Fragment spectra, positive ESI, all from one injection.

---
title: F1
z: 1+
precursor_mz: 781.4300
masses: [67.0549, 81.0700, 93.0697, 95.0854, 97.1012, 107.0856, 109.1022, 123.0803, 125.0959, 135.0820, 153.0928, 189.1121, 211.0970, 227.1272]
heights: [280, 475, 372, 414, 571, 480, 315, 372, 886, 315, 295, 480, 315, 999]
Best ion formula, uncertain: C39H66NaO14+. This ion alone may not settle the call. Confidence 0.64. Elutes at 5.1 min.

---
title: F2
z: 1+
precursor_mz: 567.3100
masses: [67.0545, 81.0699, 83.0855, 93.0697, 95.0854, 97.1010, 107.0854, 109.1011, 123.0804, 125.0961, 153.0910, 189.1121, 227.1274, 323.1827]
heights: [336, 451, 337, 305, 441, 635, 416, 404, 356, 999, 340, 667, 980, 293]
Best ion formula, uncertain: C28H48NaO10+. Elutes at 5.1 min.

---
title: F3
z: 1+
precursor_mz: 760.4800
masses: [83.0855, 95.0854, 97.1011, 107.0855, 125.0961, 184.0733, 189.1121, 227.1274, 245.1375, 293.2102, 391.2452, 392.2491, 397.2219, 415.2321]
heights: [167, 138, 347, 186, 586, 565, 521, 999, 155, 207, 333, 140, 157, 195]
Low-mass fragments fit 107.0855 C8H11+, 97.1011 C7H13+, 83.0855 C6H11+. No formula scored well. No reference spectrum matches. Elutes at 5.1 min.

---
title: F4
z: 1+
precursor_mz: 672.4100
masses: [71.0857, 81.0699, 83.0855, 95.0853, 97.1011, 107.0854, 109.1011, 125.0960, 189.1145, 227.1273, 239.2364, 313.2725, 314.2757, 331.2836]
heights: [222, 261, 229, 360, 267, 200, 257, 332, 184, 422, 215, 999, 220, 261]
Best ion formula, uncertain: C31H62NO14+. Elutes at 5.1 min.

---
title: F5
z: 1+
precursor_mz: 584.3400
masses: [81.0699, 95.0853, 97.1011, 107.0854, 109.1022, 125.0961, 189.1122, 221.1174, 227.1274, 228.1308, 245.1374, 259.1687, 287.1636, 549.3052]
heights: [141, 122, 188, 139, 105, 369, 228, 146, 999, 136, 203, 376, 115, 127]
Precursor loses H2O + NH3 to 549.3052. Low-mass fragments fit 107.0854 C8H11+, 97.1011 C7H13+, 81.0699 C6H9+. No formula scored well. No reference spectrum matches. Elutes at 5.1 min.

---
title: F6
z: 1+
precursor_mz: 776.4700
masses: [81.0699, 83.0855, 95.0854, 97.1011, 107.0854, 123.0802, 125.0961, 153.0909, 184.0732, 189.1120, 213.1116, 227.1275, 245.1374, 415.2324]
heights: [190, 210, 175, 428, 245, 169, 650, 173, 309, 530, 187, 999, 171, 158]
Low-mass fragments fit 107.0854 C8H11+, 97.1011 C7H13+, 83.0855 C6H11+. No formula scored well. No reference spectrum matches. Elutes at 5.1 min.

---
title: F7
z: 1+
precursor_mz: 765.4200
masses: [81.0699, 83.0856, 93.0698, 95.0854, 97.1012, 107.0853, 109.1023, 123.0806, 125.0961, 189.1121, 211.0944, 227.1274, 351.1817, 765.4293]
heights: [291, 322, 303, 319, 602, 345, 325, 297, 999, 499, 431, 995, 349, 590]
Low-mass fragments fit 109.1023 C8H13+, 107.0853 C8H11+, 97.1012 C7H13+. No formula scored well. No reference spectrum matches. Elutes at 5.1 min.

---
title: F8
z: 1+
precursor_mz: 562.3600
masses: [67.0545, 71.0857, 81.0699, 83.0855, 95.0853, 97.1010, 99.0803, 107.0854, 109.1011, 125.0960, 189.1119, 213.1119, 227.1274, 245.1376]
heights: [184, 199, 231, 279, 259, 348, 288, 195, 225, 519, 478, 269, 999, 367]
Best ion formula, uncertain: C28H52NO10+. Elutes at 5.1 min.

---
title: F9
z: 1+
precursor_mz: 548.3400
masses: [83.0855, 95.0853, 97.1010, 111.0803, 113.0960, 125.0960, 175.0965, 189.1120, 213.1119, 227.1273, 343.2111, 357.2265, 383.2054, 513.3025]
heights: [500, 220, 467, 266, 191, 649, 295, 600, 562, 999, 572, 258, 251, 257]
Precursor loses H2O + NH3 to 513.3025. Best ion formula, uncertain: C27H50NO10+. Elutes at 5.1 min.

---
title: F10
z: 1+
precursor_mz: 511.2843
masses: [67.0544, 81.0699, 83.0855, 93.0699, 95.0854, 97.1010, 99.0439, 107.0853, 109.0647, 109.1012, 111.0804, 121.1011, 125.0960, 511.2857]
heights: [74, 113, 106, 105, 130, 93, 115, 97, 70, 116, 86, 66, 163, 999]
Best ion formula, uncertain: C25H44NaO9+. This ion alone may not settle the call. Confidence 0.53. Elutes at 5.1 min.

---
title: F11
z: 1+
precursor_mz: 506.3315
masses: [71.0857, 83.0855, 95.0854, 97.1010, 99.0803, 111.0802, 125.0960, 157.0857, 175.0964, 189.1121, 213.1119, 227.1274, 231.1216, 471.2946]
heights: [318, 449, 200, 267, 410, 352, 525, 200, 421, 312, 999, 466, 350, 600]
Precursor loses H2O + NH3 to 471.2946. Best ion formula, uncertain: C25H48NO9+. Confidence 0.59. Elutes at 5.1 min.

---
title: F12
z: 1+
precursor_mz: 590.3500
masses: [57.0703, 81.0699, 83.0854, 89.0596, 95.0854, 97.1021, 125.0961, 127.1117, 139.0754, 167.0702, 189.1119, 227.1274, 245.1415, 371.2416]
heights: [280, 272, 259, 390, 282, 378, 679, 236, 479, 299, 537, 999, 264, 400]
Best ion formula, uncertain: C29H52NO11+. The call may need more than this one scan. Confidence 0.53. Elutes at 5.1 min.

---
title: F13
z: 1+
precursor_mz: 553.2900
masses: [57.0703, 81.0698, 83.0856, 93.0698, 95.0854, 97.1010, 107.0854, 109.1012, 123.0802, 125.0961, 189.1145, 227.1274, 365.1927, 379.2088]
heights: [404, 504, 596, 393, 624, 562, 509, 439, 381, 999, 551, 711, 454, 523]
Low-mass fragments fit 97.1010 C7H13+, 95.0854 C7H11+, 83.0856 C6H11+. No formula scored well. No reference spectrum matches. Elutes at 5.1 min.

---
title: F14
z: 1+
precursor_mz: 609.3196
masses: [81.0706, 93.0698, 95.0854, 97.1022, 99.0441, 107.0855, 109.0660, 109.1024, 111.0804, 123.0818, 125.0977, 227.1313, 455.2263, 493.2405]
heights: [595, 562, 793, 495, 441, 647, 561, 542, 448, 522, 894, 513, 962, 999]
Best ion formula, uncertain: C30H50NaO11+. This ion alone may not settle the call. Confidence 0.64. Elutes at 5.1 min.

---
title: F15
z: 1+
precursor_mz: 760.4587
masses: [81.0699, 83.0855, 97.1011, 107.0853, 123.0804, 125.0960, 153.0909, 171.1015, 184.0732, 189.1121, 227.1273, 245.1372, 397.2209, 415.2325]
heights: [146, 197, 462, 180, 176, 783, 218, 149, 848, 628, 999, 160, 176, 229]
Low-mass fragments fit 107.0853 C8H11+, 97.1011 C7H13+, 83.0855 C6H11+. No formula scored well. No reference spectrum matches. Elutes at 5.1 min.

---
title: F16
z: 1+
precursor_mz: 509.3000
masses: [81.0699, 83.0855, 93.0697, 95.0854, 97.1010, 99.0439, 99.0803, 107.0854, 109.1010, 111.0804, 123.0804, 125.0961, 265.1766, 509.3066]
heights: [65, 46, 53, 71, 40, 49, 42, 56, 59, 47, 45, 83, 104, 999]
Low-mass fragments fit 109.1010 C8H13+, 95.0854 C7H11+, 81.0699 C6H9+. No formula scored well. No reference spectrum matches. Elutes at 5.1 min.

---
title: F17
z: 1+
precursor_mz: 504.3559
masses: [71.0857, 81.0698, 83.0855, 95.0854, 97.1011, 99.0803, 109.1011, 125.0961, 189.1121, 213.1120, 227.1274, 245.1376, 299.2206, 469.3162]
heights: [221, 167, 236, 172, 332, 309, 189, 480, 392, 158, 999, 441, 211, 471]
Precursor loses H2O + NH3 to 469.3162. Best ion formula, uncertain: C26H50NO8+. Elutes at 5.1 min.

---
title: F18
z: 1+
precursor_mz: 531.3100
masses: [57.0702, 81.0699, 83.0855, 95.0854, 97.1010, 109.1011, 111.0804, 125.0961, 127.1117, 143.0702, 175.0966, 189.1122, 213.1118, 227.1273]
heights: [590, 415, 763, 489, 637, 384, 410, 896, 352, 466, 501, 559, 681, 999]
Low-mass fragments fit 97.1010 C7H13+, 83.0855 C6H11+, 57.0702 C4H9+. Candidate ion formulas, none certain: C26H47N2O7S+ (100% of fragment height). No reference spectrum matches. Elutes at 5.1 min.

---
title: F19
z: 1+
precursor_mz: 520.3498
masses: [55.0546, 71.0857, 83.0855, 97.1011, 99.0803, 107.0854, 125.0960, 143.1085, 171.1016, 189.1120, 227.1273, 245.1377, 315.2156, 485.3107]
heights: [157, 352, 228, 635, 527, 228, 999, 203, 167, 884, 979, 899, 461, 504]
Precursor loses H2O + NH3 to 485.3107. Ion C26H50NO9+, likely [M+NH4]+ of C26H46O9; structure open. Confidence 0.78. Elutes at 5.2 min.

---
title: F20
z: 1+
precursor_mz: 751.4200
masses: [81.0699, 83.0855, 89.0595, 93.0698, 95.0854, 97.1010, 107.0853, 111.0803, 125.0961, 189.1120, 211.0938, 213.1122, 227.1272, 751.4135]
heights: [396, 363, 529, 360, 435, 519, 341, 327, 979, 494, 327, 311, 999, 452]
Low-mass fragments fit 97.1010 C7H13+, 95.0854 C7H11+, 89.0595 C4H9O2+. Often a marker: 89.0595 (polyethylene glycol unit); isomers are possible. No formula scored well. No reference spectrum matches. Elutes at 5.2 min.

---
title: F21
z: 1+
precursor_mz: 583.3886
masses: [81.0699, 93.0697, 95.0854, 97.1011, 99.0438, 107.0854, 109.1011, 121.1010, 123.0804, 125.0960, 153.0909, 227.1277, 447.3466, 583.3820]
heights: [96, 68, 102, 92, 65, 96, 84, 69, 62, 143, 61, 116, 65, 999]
Low-mass fragments fit 107.0854 C8H11+, 95.0854 C7H11+, 81.0699 C6H9+. No formula scored well. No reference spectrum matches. Elutes at 5.2 min.

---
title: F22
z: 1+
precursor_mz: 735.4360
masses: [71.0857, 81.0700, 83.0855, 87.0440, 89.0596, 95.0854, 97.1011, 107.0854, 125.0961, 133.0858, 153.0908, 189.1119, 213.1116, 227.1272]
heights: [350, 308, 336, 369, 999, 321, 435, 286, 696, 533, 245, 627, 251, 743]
Low-mass fragments fit 97.1011 C7H13+, 89.0596 C4H9O2+, 87.0440 C4H7O2+. Often a marker: 89.0596 (polyethylene glycol unit); isomers are possible. No formula scored well. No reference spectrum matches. Elutes at 5.2 min.

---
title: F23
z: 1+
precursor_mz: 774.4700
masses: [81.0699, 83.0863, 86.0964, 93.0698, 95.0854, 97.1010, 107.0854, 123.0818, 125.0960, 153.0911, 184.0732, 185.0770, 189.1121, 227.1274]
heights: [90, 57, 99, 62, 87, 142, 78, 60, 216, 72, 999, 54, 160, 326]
Low-mass fragments fit 97.1010 C7H13+, 86.0964 C5H12N+, 81.0699 C6H9+. No formula scored well. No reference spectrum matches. Elutes at 5.2 min.

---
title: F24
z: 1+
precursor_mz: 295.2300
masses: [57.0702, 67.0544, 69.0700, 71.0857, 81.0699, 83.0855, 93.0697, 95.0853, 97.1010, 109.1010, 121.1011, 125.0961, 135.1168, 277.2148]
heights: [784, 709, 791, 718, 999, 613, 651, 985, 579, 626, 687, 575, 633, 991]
Low-mass fragments fit 95.0853 C7H11+, 81.0699 C6H9+, 69.0700 C5H9+. No formula scored well. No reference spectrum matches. Elutes at 5.2 min.

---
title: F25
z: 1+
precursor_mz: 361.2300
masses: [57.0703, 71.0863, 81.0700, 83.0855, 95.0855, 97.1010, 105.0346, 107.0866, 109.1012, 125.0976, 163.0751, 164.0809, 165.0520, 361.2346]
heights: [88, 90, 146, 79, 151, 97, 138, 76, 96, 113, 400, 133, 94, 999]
Low-mass fragments fit 97.1010 C7H13+, 95.0855 C7H11+, 81.0700 C6H9+. No formula scored well. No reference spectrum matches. Elutes at 5.2 min.

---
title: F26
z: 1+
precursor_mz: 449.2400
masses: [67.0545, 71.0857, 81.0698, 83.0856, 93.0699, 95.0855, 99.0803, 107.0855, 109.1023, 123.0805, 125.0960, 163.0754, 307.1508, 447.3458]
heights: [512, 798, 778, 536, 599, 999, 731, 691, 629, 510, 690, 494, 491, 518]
Best ion formula, uncertain: C22H33N4O6+. The call may need more than this one scan. Confidence 0.65. Elutes at 5.2 min.

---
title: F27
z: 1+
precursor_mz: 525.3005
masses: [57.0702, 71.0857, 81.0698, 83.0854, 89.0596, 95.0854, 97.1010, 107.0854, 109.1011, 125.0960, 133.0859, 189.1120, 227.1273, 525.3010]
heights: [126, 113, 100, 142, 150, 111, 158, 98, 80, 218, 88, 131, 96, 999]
Low-mass fragments fit 97.1010 C7H13+, 89.0596 C4H9O2+, 83.0854 C6H11+. Often a marker: 89.0596 (polyethylene glycol unit); isomers are possible. No formula scored well. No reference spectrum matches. Elutes at 5.2 min.

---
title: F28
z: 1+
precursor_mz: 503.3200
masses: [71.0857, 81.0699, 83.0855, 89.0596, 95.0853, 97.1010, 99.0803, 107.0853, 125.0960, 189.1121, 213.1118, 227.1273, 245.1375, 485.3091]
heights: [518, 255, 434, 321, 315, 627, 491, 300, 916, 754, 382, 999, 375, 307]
Precursor loses H2O to 485.3091. Best ion formula, uncertain: C26H47O9+. This ion alone may not settle the call. Confidence 0.72. Elutes at 5.2 min.

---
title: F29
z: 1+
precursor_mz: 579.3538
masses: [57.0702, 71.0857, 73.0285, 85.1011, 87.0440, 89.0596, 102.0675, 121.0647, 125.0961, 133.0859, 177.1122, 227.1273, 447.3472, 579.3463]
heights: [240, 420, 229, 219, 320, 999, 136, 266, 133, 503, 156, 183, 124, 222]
Low-mass fragments fit 89.0596 C4H9O2+, 87.0440 C4H7O2+, 71.0857 C5H11+. Often a marker: 89.0596 (polyethylene glycol unit); isomers are possible. Candidate ion formulas, none certain: C32H51O9+ (96% of fragment height). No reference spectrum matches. Elutes at 5.2 min.

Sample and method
Sample origin: Homo sapiens
MS platform: Q Exactive
Preparation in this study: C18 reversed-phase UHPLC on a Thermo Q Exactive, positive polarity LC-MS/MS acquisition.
Sample: material: feces; method: C18 RP-UHPLC, positive mode, Q Exactive
Project: ONR HumanStudy
